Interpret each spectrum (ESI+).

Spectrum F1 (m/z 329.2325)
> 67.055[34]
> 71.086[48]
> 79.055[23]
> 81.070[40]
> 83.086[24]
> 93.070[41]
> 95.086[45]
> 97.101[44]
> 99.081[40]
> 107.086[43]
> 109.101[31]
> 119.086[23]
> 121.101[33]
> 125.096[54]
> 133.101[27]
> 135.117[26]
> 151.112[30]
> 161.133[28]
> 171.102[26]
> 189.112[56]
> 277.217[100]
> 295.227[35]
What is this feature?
Composition C18H33O5+; not identified further. Another ion of the same compound would help confirm this. RT = 3.5 min.
Peak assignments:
  67.055 C5H7+
  71.086 C5H11+
  79.055 C6H7+
  81.070 C6H9+
  83.086 C6H11+
  93.070 C7H9+
  95.086 C7H11+
  97.101 C7H13+
  99.081 C6H11O+
  107.086 C8H11+
  109.101 C8H13+
  119.086 C9H11+
  125.096 C8H13O+
  133.101 C10H13+ (loss of C8H20O5)
  135.117 C10H15+ (loss of C8H18O5)
  151.112 C10H15O+ (loss of C8H18O4)
  161.133 C12H17+ (loss of C6H16O5)
  171.102 C9H15O3+ (loss of C9H18O2)
  189.112 C9H17O4+ (loss of C9H16O)

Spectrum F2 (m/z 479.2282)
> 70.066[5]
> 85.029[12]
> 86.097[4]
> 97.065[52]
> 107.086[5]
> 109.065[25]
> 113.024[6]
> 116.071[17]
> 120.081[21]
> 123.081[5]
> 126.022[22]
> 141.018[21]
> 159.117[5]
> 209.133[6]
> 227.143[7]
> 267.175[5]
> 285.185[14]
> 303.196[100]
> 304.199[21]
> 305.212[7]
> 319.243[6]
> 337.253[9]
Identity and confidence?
Mass differences fit C6H8O6 to 303.196. Fragments with one fitting formula: 159.117 C12H15+, 141.018 C6H5O4+, 120.081 C8H10N+, 116.071 C5H10NO2+, 113.024 C5H5O3+, 109.065 C7H9O+, 97.065 C6H9O+, 85.029 C4H5O2+. Commonly read as 120.081 (phenylalanine immonium), though other structures fit. RT = 3.1 min

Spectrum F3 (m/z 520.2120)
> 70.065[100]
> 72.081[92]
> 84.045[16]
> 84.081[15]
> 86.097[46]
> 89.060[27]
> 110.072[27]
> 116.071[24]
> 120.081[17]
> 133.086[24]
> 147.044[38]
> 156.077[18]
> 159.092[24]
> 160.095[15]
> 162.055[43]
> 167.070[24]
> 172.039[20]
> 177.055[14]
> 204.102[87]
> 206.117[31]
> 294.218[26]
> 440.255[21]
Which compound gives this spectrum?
Best ion formula, uncertain: C25H34N3O7S+. Another ion of the same compound would help confirm this. RT = 2.6 min.
Peak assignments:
  70.065 C4H8N+
  72.081 C4H10N+
  84.045 C4H6NO+
  84.081 C5H10N+
  86.097 C5H12N+
  110.072 C5H8N3+
  116.071 C5H10NO2+
  120.081 C8H10N+
  147.044 C9H7O2+
  156.077 C6H10N3O2+
  159.092 C10H11N2+
  162.055 C9H8NO2+
  167.070 C9H11O3+
  177.055 C10H9O3+
  204.102 C12H14NO2+
  206.117 C12H16NO2+
  294.218 C16H28N3O2+
  440.255 C25H34N3O4+ (loss of SO3)

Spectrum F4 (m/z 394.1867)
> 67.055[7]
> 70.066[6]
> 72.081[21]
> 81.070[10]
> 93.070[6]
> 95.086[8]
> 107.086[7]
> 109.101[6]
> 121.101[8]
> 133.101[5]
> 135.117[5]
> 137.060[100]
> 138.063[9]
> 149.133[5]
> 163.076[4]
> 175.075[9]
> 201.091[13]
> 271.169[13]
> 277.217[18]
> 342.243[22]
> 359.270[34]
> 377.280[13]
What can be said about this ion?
Best ion formula, uncertain: C20H28NO7+. RT = 3.2 min.
Peak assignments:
  67.055 C5H7+
  81.070 C6H9+
  93.070 C7H9+
  95.086 C7H11+
  107.086 C8H11+
  109.101 C8H13+
  133.101 C10H13+
  135.117 C10H15+
  137.060 C8H9O2+
  149.133 C11H17+
  163.076 C10H11O2+
  175.075 C11H11O2+
  201.091 C13H13O2+ (loss of C7H15NO5)
  271.169 C18H23O2+ (loss of C2H5NO5)

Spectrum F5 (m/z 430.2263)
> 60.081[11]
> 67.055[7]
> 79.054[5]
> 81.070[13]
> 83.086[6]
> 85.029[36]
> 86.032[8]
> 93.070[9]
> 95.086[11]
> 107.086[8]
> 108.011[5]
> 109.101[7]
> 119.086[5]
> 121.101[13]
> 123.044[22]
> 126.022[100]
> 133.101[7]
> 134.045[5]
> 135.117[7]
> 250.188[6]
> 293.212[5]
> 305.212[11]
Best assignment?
Formula candidates: C21H36NO6S+ (93% of fragment height). Assuming C21H36NO6S+: fragment formulas: 305.212 C19H29O3+, 293.212 C18H29O3+, 135.117 C10H15+, 134.045 C4H8NO4+, 133.101 C10H13+, 126.022 C2H8NO3S+, 123.044 C7H7O2+, 119.086 C9H11+, 109.101 C8H13+, 108.011 C2H6NO2S+, 107.086 C8H11+, 95.086 C7H11+, 93.070 C7H9+, 85.029 C4H5O2+, 83.086 C6H11+, 81.070 C6H9+, 79.054 C6H7+, 67.055 C5H7+, 60.081 C3H10N+. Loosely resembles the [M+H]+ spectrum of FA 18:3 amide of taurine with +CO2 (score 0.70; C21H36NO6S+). RT = 3.8 min

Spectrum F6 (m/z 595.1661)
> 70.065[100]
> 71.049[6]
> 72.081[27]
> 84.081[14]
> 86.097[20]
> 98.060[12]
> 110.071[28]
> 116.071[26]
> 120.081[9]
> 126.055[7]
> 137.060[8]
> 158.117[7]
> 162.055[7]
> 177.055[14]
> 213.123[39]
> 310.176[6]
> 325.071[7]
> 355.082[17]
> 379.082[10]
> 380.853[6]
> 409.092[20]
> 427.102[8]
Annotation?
Fragments with one fitting formula: 158.117 C8H16NO2+, 126.055 C6H8NO2+, 120.081 C8H10N+, 116.071 C5H10NO2+, 110.071 C5H8N3+, 98.060 C5H8NO+, 86.097 C5H12N+, 84.081 C5H10N+, 72.081 C4H10N+, 71.049 C4H7O+, 70.065 C4H8N+. Commonly read as 110.071 (histidine immonium), 86.097 (leucine or isoleucine immonium), 70.065 (proline immonium), though other structures fit. RT = 2.5 min

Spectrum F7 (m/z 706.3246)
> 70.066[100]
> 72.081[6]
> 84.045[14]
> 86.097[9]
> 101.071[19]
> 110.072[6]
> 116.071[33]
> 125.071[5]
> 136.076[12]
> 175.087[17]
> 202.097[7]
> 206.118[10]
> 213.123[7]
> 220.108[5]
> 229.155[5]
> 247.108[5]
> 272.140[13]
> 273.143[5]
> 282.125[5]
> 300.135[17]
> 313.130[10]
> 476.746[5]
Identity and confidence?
Fragments with one fitting formula: 136.076 C8H10NO+, 116.071 C5H10NO2+, 110.072 C5H8N3+, 101.071 C4H9N2O+, 86.097 C5H12N+, 84.045 C4H6NO+, 72.081 C4H10N+, 70.066 C4H8N+. Commonly read as 70.066 (proline immonium), though other structures fit. Formula candidates: C40H44N5O7+ (96% of fragment height). RT = 2.3 min

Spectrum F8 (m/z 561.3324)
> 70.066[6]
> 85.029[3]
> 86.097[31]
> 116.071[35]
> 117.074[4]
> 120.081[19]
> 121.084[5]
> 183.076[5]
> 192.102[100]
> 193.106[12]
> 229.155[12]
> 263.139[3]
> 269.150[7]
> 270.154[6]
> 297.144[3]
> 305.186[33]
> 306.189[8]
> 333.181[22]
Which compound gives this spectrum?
Fragments with one fitting formula: 120.081 C8H10N+, 116.071 C5H10NO2+, 86.097 C5H12N+, 70.066 C4H8N+. Commonly read as 120.081 (phenylalanine immonium), 86.097 (leucine or isoleucine immonium), though other structures fit. Formula candidates: C34H45N2O5+ (81% of fragment height). RT = 3.4 min

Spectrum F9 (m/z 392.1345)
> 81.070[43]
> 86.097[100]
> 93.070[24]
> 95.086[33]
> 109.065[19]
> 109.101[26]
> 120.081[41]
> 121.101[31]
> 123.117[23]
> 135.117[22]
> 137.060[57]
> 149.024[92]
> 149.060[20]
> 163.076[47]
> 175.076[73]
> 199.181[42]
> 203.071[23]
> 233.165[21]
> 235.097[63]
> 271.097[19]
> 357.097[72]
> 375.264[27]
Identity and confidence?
Best ion formula, uncertain: C19H22NO8+. RT = 3.0 min.
Peak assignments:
  81.070 C6H9+
  93.070 C7H9+
  95.086 C7H11+
  109.065 C7H9O+
  109.101 C8H13+
  123.117 C9H15+
  135.117 C10H15+
  137.060 C8H9O2+
  149.024 C8H5O3+
  149.060 C9H9O2+
  163.076 C10H11O2+
  175.076 C11H11O2+
  203.071 C12H11O3+ (loss of C7H11NO5)
  235.097 C13H15O4+ (loss of C6H7NO4)
  271.097 C16H15O4+ (loss of C3H7NO4)
  357.097 C19H17O7+ (loss of H2O + NH3)

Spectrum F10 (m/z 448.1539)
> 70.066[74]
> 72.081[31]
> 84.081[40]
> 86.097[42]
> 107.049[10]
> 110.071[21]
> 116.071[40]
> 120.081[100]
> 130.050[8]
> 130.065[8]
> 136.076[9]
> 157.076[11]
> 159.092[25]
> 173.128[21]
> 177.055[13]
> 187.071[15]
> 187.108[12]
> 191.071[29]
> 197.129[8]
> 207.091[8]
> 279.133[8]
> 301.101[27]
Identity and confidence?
Formula candidates: C21H26N3O6S+ (100% of fragment height). The first would be C21H25N3O6S as [M+H]+. Assuming C21H26N3O6S+: fragments: 301.101 C16H17N2O2S+, 207.091 C14H11N2+, 197.129 C10H17N2O2+, 191.071 C11H11O3+, 187.108 C8H15N2O3+, 187.071 C7H11N2O4+, 177.055 C10H9O3+, 173.128 C8H17N2O2+, 159.092 C10H11N2+, 157.076 C10H9N2+, 136.076 C8H10NO+, 130.065 C9H8N+, 130.050 C5H8NO3+, 120.081 C8H10N+, 116.071 C5H10NO2+, 110.071 C5H8N3+, 107.049 C7H7O+, 86.097 C5H12N+, 84.081 C5H10N+, 72.081 C4H10N+, 70.066 C4H8N+. RT = 2.4 min

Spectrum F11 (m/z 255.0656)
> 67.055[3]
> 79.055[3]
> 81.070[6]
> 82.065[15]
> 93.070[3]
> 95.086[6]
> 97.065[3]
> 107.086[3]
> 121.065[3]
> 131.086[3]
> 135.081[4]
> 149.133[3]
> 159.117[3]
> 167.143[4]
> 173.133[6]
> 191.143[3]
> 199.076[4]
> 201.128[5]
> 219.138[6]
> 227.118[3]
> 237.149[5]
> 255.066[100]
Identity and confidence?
C15H11O4+; most likely C15H10O4 as [M+H]+. No structure assigned. RT = 2.8 min

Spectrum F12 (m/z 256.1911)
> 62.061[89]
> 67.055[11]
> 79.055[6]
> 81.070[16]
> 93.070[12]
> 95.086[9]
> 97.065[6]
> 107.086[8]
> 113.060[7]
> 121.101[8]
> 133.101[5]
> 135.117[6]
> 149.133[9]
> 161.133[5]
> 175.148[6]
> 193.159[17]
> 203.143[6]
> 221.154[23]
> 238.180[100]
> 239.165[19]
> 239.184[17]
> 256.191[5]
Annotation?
A weak lead: NAE 12:2;O, C14H25NO3, [M+H]+. RT = 3.3 min.
Peak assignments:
  62.061 C2H8NO+ (loss of C12H18O2)
  67.055 C5H7+ (loss of C9H19NO3)
  79.055 C6H7+ (loss of C8H19NO3)
  81.070 C6H9+ (loss of C8H17NO3)
  93.070 C7H9+ (loss of C7H17NO3)
  95.086 C7H11+ (loss of C7H15NO3)
  97.065 C6H9O+ (loss of C8H17NO2)
  107.086 C8H11+ (loss of C6H15NO3)
  113.060 C6H9O2+ (loss of C8H17NO)
  133.101 C10H13+ (loss of C4H13NO3)
  135.117 C10H15+ (loss of C4H11NO3)
  149.133 C11H17+ (loss of C3H9NO3)
  161.133 C12H17+ (loss of C2H9NO3)
  175.148 C13H19+ (loss of CH7NO3)
  193.159 C13H21O+ (loss of CH5NO2)
  203.143 C14H19O+ (loss of 2 H2O + NH3)
  221.154 C14H21O2+ (loss of H2O + NH3)
  238.180 C14H24NO2+ (loss of H2O)
  239.165 C14H23O3+ (loss of NH3)
  256.191 C14H26NO3+ precursor

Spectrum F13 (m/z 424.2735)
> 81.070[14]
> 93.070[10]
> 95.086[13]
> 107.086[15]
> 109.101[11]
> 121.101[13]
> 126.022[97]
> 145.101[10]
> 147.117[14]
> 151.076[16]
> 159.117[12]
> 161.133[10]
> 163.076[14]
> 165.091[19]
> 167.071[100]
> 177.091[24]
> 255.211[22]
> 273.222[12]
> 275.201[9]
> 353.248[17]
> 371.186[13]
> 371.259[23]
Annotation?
Fragments with one fitting formula: 167.071 C9H11O3+, 165.091 C10H13O2+, 161.133 C12H17+, 159.117 C12H15+, 151.076 C9H11O2+, 147.117 C11H15+, 145.101 C11H13+, 109.101 C8H13+, 107.086 C8H11+, 95.086 C7H11+, 93.070 C7H9+, 81.070 C6H9+. Formula candidates: C20H42NO6S+ (86% of fragment height). RT = 3.5 min

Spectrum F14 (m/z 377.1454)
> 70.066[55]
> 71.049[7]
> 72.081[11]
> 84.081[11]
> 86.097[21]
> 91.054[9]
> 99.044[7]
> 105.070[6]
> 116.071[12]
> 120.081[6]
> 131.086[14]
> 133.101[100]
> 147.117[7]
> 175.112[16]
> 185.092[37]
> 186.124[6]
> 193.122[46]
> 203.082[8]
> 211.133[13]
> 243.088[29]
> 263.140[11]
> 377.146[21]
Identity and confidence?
[M+H]+ of C17H20N4O6; best candidate, uncertain: Riboflavin, Cc1cc2nc3c(=O)[nH]c(=O)nc-3n(CC(O)C(O)C(O)CO)c2cc1C. Class: Pteridines and derivatives. RT = 2.3 min.
Peak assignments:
  70.066 C4H8N+
  71.049 C4H7O+
  72.081 C4H10N+
  84.081 C5H10N+
  86.097 C5H12N+
  91.054 C7H7+
  99.044 C5H7O2+
  105.070 C8H9+
  116.071 C5H10NO2+
  120.081 C8H10N+
  131.086 C10H11+
  133.101 C10H13+
  147.117 C11H15+
  175.112 C12H15O+
  185.092 C8H13N2O3+ (loss of C9H8N2O3)
  186.124 C8H16N3O2+ (loss of C9H5NO4)
  193.122 C12H17O2+ (loss of C5H4N4O4)
  203.082 C11H11N2O2+ (loss of C6H10N2O4)
  243.088 C12H11N4O2+ (loss of C5H10O4)
  263.140 C14H19N2O3+ (loss of C3H2N2O3)
  377.146 C17H21N4O6+ precursor
Candidates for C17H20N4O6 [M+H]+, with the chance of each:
  0.51 Riboflavin, Cc1cc2nc3c(=O)[nH]c(=O)nc-3n(CC(O)C(O)C(O)CO)c2cc1C
  0.11 Cc1cc2nc3[nH]c(=O)n(CC(O)C(O)C(O)CO)c(=O)c3nc2cc1C
  0.07 Cc1cccc2c1nc1c(=O)n(C)c(=O)nc-1n2CC(O)C(O)C(O)CO
  0.06 Cc1cc2nc(-c3nnco3)c(=O)n(CC(O)C(O)C(O)CO)c2cc1C
  0.05 Cc1ccc2c(nc3c(=O)[nH]c(=O)nc-3n2CC(O)C(O)C(O)CO)c1C
  0.20 other

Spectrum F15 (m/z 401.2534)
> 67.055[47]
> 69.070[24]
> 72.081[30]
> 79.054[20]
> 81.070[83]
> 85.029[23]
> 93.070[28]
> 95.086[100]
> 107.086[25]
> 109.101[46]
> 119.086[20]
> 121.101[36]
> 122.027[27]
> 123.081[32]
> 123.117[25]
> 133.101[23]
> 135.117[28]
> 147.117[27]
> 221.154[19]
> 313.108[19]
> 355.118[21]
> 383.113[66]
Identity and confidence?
Fragments with one fitting formula: 147.117 C11H15+, 135.117 C10H15+, 133.101 C10H13+, 123.117 C9H15+, 123.081 C8H11O+, 119.086 C9H11+, 109.101 C8H13+, 107.086 C8H11+, 95.086 C7H11+, 93.070 C7H9+, 85.029 C4H5O2+, 81.070 C6H9+, 79.054 C6H7+, 72.081 C4H10N+, 69.070 C5H9+, 67.055 C5H7+. RT = 3.8 min

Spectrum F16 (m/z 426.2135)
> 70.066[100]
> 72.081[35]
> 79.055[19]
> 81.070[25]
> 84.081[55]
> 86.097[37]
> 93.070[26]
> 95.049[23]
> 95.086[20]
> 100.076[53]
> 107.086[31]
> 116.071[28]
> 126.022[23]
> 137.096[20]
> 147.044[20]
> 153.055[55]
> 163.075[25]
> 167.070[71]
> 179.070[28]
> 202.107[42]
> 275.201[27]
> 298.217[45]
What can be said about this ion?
Formula candidates: C21H32NO8+ (96% of fragment height). Assuming C21H32NO8+: peaks explained: 275.201 C18H27O2+, 202.107 C9H16NO4+, 179.070 C10H11O3+, 167.070 C9H11O3+, 163.075 C10H11O2+, 153.055 C8H9O3+, 147.044 C9H7O2+, 137.096 C9H13O+, 107.086 C8H11+, 95.086 C7H11+, 95.049 C6H7O+, 93.070 C7H9+, 81.070 C6H9+, 79.055 C6H7+. RT = 2.7 min

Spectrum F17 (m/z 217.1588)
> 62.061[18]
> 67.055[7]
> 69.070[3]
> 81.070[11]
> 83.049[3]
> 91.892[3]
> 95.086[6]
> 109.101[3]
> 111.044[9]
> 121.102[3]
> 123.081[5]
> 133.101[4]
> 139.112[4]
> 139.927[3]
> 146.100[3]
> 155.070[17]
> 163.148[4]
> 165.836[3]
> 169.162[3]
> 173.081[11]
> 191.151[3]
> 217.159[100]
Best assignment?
Best ion formula, uncertain: C15H21O+. RT = 4.1 min

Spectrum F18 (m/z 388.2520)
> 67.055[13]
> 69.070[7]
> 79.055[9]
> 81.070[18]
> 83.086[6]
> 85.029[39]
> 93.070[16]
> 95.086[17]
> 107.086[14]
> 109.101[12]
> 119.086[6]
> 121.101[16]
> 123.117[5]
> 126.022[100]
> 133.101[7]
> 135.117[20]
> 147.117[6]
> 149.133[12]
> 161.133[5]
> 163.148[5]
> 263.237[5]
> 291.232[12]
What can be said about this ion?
Likely the lipid FA 18:2 amide of taurine (C20H37NO4S, [M+H]+). RT = 4.3 min.
Peak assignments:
  67.055 C5H7+
  69.070 C5H9+
  79.055 C6H7+
  81.070 C6H9+
  83.086 C6H11+
  85.029 C4H5O2+
  93.070 C7H9+
  95.086 C7H11+
  107.086 C8H11+
  109.101 C8H13+
  119.086 C9H11+
  123.117 C9H15+
  126.022 C2H8NO3S+
  133.101 C10H13+
  135.117 C10H15+
  147.117 C11H15+
  149.133 C11H17+
  161.133 C12H17+
  163.148 C12H19+
  263.237 C18H31O+ (loss of C2H7NO3S)
  291.232 C19H31O2+ (loss of CH7NO2S)

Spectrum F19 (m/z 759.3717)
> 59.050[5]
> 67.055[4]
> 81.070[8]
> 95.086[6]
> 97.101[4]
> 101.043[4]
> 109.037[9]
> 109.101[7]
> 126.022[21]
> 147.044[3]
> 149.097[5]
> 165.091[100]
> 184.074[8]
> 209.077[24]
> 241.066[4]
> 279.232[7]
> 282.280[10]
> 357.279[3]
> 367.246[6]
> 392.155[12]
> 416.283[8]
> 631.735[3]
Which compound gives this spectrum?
Fragments with one fitting formula: 165.091 C10H13O2+, 109.101 C8H13+, 95.086 C7H11+, 81.070 C6H9+. RT = 4.8 min

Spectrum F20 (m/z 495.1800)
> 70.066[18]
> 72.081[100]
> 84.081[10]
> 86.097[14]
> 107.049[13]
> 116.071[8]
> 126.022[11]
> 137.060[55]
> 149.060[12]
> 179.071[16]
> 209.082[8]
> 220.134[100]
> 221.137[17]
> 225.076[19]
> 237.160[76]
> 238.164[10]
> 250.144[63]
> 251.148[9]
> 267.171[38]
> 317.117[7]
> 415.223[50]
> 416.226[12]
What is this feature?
Mass differences fit SO3 to 415.223. Fragments with one fitting formula: 137.060 C8H9O2+, 116.071 C5H10NO2+, 107.049 C7H7O+, 86.097 C5H12N+, 84.081 C5H10N+, 72.081 C4H10N+, 70.066 C4H8N+. Commonly read as 70.066 (proline immonium), though other structures fit. Formula candidates: C23H31N2O8S+ (87% of fragment height). RT = 2.6 min

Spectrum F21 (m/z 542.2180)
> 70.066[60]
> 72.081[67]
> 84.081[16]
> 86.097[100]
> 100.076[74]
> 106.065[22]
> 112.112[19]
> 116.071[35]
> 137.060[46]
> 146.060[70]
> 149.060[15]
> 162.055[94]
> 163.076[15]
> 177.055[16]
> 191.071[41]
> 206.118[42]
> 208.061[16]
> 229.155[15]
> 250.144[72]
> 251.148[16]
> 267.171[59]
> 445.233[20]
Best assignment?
Best ion formula, uncertain: C24H36N3O9S+. Another ion of the same compound would help confirm this. RT = 2.7 min.
Peak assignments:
  70.066 C4H8N+
  72.081 C4H10N+
  84.081 C5H10N+
  86.097 C5H12N+
  100.076 C5H10NO+
  106.065 C7H8N+
  112.112 C7H14N+
  116.071 C5H10NO2+
  137.060 C8H9O2+
  146.060 C9H8NO+
  149.060 C9H9O2+
  162.055 C9H8NO2+
  163.076 C10H11O2+
  177.055 C10H9O3+
  191.071 C11H11O3+
  206.118 C12H16NO2+
  208.061 C10H10NO4+
  229.155 C11H21N2O3+
  250.144 C14H20NO3+
  267.171 C14H23N2O3+
  445.233 C24H33N2O6+ (loss of H3NO3S)

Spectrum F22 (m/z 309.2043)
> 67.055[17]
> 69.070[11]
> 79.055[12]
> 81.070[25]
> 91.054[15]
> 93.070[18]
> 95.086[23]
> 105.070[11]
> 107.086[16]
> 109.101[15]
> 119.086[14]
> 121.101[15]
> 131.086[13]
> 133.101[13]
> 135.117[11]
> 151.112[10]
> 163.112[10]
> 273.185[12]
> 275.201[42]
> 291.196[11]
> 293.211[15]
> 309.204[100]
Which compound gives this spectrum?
Fragments with one fitting formula: 151.112 C10H15O+, 135.117 C10H15+, 133.101 C10H13+, 131.086 C10H11+, 119.086 C9H11+, 109.101 C8H13+, 107.086 C8H11+, 105.070 C8H9+, 95.086 C7H11+, 93.070 C7H9+, 91.054 C7H7+, 81.070 C6H9+, 79.055 C6H7+, 69.070 C5H9+, 67.055 C5H7+. Commonly read as 91.054 (benzyl or tropylium), though other structures fit. RT = 4.0 min

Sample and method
Species: Mus musculus
MS platform: Q Exactive
Method: C18 positive mode DDA Q Exactive
Material: feces
Project: Maternal Infant Mouse Antibiotics
